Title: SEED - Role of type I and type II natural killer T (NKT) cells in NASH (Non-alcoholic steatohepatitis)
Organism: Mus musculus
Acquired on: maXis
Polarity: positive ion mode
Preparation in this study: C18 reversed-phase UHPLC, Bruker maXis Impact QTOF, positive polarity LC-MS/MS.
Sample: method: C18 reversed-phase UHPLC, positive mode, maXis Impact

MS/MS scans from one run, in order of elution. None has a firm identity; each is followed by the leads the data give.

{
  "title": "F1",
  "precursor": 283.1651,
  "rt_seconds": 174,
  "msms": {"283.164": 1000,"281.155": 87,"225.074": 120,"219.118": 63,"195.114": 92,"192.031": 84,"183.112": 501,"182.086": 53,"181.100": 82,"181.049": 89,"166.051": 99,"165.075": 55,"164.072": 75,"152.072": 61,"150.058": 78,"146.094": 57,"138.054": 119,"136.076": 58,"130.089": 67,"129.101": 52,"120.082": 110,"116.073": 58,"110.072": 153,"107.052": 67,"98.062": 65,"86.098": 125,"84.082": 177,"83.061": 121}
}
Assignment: Low-mass fragments fit 152.072 C8H10NO2+, 120.082 C8H10N+, 83.061 C4H7N2+. Commonly read as 120.082 (phenylalanine immonium), though other structures fit. No formula scored well. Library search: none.

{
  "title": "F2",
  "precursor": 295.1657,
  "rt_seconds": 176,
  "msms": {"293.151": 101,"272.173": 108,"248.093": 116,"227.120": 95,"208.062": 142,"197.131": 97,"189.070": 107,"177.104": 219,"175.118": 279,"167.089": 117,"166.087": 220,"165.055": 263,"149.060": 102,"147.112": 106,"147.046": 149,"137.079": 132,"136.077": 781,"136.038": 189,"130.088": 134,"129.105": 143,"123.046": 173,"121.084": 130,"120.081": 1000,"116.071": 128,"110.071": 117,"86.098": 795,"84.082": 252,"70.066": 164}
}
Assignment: The ion is C15H23N2O4+. This scan alone may not settle the call.

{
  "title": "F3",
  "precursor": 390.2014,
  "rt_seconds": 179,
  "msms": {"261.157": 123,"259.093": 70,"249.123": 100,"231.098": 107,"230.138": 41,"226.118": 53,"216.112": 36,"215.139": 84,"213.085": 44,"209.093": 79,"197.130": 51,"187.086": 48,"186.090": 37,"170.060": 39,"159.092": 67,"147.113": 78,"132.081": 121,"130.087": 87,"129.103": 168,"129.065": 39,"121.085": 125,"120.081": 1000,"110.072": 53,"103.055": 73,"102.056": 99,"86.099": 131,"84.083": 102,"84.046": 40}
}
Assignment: Low-mass fragments fit 159.092 C10H11N2+, 147.113 C6H15N2O2+, 132.081 C9H10N+, 130.087 C6H12NO2+, 129.103 C6H13N2O+, 120.081 C8H10N+, 103.055 C8H7+, 102.056 C4H8NO2+. Commonly read as 120.081 (phenylalanine immonium), though other structures fit. No formula scored well. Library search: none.

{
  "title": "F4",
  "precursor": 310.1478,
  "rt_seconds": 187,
  "msms": {"310.148": [522, "precursor"],"264.141": 31,"250.071": 31,"148.023": [44, "C8H6NS+"],"147.030": 87,"146.028": [1000, "C5H8NO2S+"],"136.077": [47, "C8H10NO+"],"120.081": [48, "C8H10N+"],"110.074": 31,"105.002": 98,"100.023": [292, "C4H6NS+"],"86.992": 34,"86.098": [44, "C5H12N+"],"84.083": 45}
}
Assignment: Likely formula C16H23NO3S ([M+H]+, ion C16H24NO3S+). This scan alone may not settle the call. Estimated probability 0.70.
Chance of each structure for C16H23NO3S [M+H]+: CCC(C)(C)c1ccc(OCC2NC(C(=O)O)CS2)cc1, p=0.21 | Cc1ccc(C(C)(C)C)c(OCC2NC(C(=O)O)CS2)c1, p=0.04 | something else, p=0.75

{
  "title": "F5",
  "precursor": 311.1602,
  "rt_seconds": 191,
  "msms": {"311.160": [1000, "precursor"],"309.179": 111,"295.094": 59,"293.150": [59, "C15H21N2O4+"],"211.108": [384, "C10H15N2O3+"],"209.128": 106,"194.103": 26,"193.098": [240, "C10H13N2O2+"],"176.057": 77,"175.085": 49,"163.123": [27, "C10H15N2+"],"161.064": 27,"159.094": 32,"149.072": [62, "C8H9N2O+"],"147.114": [40, "C6H15N2O2+"],"146.030": 87,"130.088": [55, "C6H12NO2+"],"129.103": [36, "C6H13N2O+"],"126.055": [27, "C6H8NO2+"],"120.083": 103,"120.047": 30,"114.066": 27,"112.040": [54, "C5H6NO2+"],"111.056": [43, "C5H7N2O+"],"110.073": 79,"101.059": [33, "C5H9O2+"],"86.099": 91,"84.083": 74}
}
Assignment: Likely formula C15H22N2O5 ([M+H]+, ion C15H23N2O5+). This scan alone may not settle the call. Estimated probability 0.80.

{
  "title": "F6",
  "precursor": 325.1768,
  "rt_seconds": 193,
  "msms": {"325.176": [1000, "precursor"],"307.165": [52, "C16H23N2O4+"],"226.127": 31,"225.123": [222, "C11H17N2O3+"],"224.114": 10,"209.100": 11,"208.117": 17,"207.113": [170, "C11H15N2O2+"],"189.102": [9, "C11H13N2O+"],"183.149": 18,"177.104": [11, "C10H13N2O+"],"164.074": 11,"163.088": [19, "C9H11N2O+"],"156.077": 11,"136.077": 28,"130.088": [14, "C6H12NO2+"],"130.065": [13, "C9H8N+"],"129.103": [13, "C6H13N2O+"],"126.057": 56,"125.073": 34,"124.064": 14,"120.081": [37, "C8H10N+"],"110.071": 14,"101.061": [35, "C5H9O2+"],"86.098": 43,"84.083": 10,"83.052": 14,"70.068": 32}
}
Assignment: Tentative composition C16H25N2O5+. This scan alone may not settle the call. Estimated probability 0.69.

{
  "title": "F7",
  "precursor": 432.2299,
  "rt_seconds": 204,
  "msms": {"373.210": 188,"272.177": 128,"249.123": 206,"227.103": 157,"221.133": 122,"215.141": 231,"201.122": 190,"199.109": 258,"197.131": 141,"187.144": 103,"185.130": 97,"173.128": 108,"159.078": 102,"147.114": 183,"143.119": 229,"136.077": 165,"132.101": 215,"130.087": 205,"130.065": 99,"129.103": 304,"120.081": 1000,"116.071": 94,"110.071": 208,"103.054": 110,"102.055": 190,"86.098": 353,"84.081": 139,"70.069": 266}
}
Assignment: Low-mass fragments fit 143.119 C7H15N2O+, 136.077 C8H10NO+, 130.087 C6H12NO2+, 130.065 C9H8N+, 129.103 C6H13N2O+, 120.081 C8H10N+, 116.071 C5H10NO2+, 110.071 C5H8N3+, 103.054 C8H7+, 102.055 C4H8NO2+, 84.081 C5H10N+. Commonly read as 136.077 (tyrosine immonium), 120.081 (phenylalanine immonium), 110.071 (histidine immonium), though other structures fit. No formula scored well. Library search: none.

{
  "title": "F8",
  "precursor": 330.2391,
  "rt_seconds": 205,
  "msms": {"244.163": 49,"233.127": 40,"231.170": [219, "C11H23N2O3+"],"229.113": 43,"228.101": 54,"199.146": [128, "C10H19N2O2+"],"189.067": 39,"188.075": 44,"185.166": [174, "C10H21N2O+"],"173.129": [333, "C8H17N2O2+"],"172.149": 65,"171.150": [1000, "C9H19N2O+"],"159.091": 73,"147.112": 43,"141.068": 57,"136.075": 59,"132.103": [116, "C6H14NO2+"],"129.103": 38,"128.108": [43, "C7H14NO+"],"123.046": 94,"120.082": [154, "C8H10N+"],"116.071": [53, "C5H10NO2+"],"112.090": 38,"110.071": 127,"86.098": 344,"84.082": [57, "C5H10N+"],"72.083": 915,"70.066": 38}
}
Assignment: Likely formula C16H31N3O4 ([M+H]+, ion C16H32N3O4+). This scan alone may not settle the call. Estimated probability 0.92.

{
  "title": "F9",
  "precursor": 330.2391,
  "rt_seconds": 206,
  "msms": {"328.159": 95,"279.103": 97,"255.093": 70,"237.088": 67,"231.173": [167, "C14H21N3+•"],"199.139": 97,"187.076": 60,"179.070": 128,"173.129": [178, "C8H17N2O2+"],"171.150": [1000, "C9H19N2O+"],"169.135": 61,"161.061": [156, "C10H9O2+"],"156.077": [64, "C6H10N3O2+"],"149.061": 318,"145.064": [197, "C8H7N3+•"],"136.076": [87, "C8H10NO+"],"132.102": [135, "C6H14NO2+"],"130.064": 83,"123.045": [323, "C7H7O2+"],"122.096": 66,"120.082": [166, "C8H10N+"],"116.072": [66, "C5H10NO2+"],"110.071": [170, "C5H8N3+"],"105.072": 68,"95.053": 69,"86.099": 427,"72.083": 758,"70.068": 78}
}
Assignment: Likely formula C16H31N3O4 ([M+H]+, ion C16H32N3O4+). Estimated probability 0.74.
Chance of each structure for C16H31N3O4 [M+H]+: Val-Val-Ile, CCC(C)C(NC(=O)C(NC(=O)C(N)C(C)C)C(C)C)C(=O)O, p=0.15 | Val-Val-Leu, CC(C)CC(NC(=O)C(NC(=O)C(N)C(C)C)C(C)C)C(=O)O, p=0.07 | CCC(NC(=O)C(N)CC(C)C)C(=O)NC(C(=O)O)C(C)CC (in silico), p=0.04 | something else, p=0.74

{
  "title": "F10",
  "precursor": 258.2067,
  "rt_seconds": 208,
  "msms": {"258.206": [349, "precursor"],"241.199": 133,"240.196": [1000, "C14H26NO2+"],"234.950": 94,"223.189": 47,"222.185": 425,"95.087": 44,"70.068": 45}
}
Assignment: Likely formula C14H27NO3 ([M+H]+, ion C14H28NO3+). This scan alone may not settle the call. Estimated probability 0.88.
Chance of each structure for C14H27NO3 [M+H]+: CC1NC(CCCCCCCC(=O)O)CCC1O, p=0.11 | something else, p=0.89

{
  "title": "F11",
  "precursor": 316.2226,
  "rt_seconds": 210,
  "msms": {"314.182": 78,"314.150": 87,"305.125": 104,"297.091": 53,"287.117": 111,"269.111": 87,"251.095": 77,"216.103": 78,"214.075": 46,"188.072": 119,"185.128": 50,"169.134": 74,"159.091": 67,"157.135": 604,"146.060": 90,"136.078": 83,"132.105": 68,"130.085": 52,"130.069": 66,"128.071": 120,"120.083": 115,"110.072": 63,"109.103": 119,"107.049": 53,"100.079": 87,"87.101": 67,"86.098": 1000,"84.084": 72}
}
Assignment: Tentative composition C15H30N3O4+. Some main peaks are unassigned, so the spectrum may be mixed.

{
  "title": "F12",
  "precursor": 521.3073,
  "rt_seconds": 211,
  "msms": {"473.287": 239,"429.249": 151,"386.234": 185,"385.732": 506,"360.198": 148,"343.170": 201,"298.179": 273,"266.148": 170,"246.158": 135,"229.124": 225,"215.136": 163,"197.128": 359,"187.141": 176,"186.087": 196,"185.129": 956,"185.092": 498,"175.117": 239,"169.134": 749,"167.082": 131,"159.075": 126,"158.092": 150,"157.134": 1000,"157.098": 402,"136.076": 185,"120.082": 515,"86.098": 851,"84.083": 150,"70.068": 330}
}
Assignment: Low-mass fragments fit 157.134 C8H17N2O+, 120.082 C8H10N+. Commonly read as 120.082 (phenylalanine immonium), though other structures fit. No formula scored well. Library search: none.

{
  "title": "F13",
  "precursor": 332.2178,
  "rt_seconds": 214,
  "msms": {"330.196": 47,"298.178": [45, "C14H24N3O4+"],"245.186": 34,"201.124": [58, "C9H17N2O3+"],"174.132": 99,"173.129": [1000, "C8H17N2O2+"],"141.068": 40,"132.102": [61, "C6H14NO2+"],"128.107": [120, "C7H14NO+"],"123.045": [62, "C7H7O2+"],"120.081": [41, "C8H10N+"],"86.098": 562}
}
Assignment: Tentatively Ser-Ile-Leu, CCC(C)C(NC(=O)C(N)CO)C(=O)NC(CC(C)C)C(=O)O or a related isomer (C15H29N3O5, [M+H]+). Likely class: Carboxylic acids and derivatives. Estimated probability 0.51.
Chance of each structure for C15H29N3O5 [M+H]+: Ser-Ile-Ile, CCC(C)C(NC(=O)C(NC(=O)C(N)CO)C(C)CC)C(=O)O, p=0.16 | Ser-Ile-Leu, CCC(C)C(NC(=O)C(N)CO)C(=O)NC(CC(C)C)C(=O)O, p=0.10 | Ser-Leu-Leu, CC(C)CC(NC(=O)C(CC(C)C)NC(=O)C(N)CO)C(=O)O, p=0.04 | Ser-Leu-Ile, CCC(C)C(NC(=O)C(CC(C)C)NC(=O)C(N)CO)C(=O)O, p=0.04 | something else, p=0.66

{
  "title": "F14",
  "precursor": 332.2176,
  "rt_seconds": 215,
  "msms": {"330.209": 32,"291.152": 47,"271.092": 38,"259.118": 65,"258.110": 32,"243.098": 34,"233.131": 39,"219.134": 36,"175.119": 42,"174.133": 76,"173.129": [1000, "C8H17N2O2+"],"164.072": 31,"162.057": 35,"159.092": [40, "C10H11N2+"],"156.078": [42, "C6H10N3O2+"],"132.103": [53, "C6H14NO2+"],"128.108": [108, "C7H14NO+"],"123.045": [104, "C7H7O2+"],"121.068": 33,"120.083": 91,"110.073": 58,"86.098": 454,"84.083": 60,"70.068": 31}
}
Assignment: Likely formula C15H29N3O5 ([M+H]+, ion C15H30N3O5+). This scan alone may not settle the call. Estimated probability 0.91.

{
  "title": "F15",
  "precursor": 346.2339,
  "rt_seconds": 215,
  "msms": {"344.186": 44,"265.081": 52,"245.182": 56,"239.063": 48,"233.150": [192, "C10H21N2O4+"],"231.174": 34,"215.138": 53,"199.181": [89, "C11H23N2O+"],"187.145": [442, "C9H19N2O2+"],"185.166": [152, "C10H21N2O+"],"177.054": 44,"169.133": 72,"169.075": 39,"156.079": 53,"143.120": 37,"142.124": [131, "C8H16NO+"],"141.138": 36,"136.077": [73, "C8H10NO+"],"132.102": [141, "C6H14NO2+"],"123.045": [151, "C7H7O2+"],"120.083": 92,"110.071": 67,"105.072": 38,"101.071": [46, "C4H9N2O+"],"87.103": 33,"86.098": 1000,"84.082": [49, "C5H10N+"],"72.083": 62}
}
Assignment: The ion is C16H32N3O5+. Estimated probability 1.00.
